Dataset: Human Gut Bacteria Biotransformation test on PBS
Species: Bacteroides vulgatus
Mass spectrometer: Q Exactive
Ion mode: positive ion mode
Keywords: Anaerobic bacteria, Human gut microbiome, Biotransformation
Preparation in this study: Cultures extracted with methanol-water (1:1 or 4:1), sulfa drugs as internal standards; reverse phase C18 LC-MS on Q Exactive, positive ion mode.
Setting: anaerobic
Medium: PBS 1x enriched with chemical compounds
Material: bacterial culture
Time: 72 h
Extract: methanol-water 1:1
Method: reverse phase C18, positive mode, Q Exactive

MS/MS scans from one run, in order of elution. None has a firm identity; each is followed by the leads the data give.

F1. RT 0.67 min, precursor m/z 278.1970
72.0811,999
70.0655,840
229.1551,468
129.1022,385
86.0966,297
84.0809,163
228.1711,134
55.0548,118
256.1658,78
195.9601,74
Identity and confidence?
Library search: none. No formula scored well.

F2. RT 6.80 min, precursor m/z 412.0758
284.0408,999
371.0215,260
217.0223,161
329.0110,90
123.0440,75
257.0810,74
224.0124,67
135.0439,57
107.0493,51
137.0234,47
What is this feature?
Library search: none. No formula scored well.

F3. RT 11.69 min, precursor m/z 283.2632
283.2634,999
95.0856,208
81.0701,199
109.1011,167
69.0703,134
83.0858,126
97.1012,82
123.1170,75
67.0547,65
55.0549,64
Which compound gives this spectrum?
C18H35O2+; most likely C18H34O2 as [M+H]+. No structure assigned. Estimated probability 0.78.

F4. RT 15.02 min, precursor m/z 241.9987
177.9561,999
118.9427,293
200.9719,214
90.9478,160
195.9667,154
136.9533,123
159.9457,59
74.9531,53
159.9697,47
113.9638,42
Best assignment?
Reads as inorganic or metal-containing ion. Estimated probability 0.80.
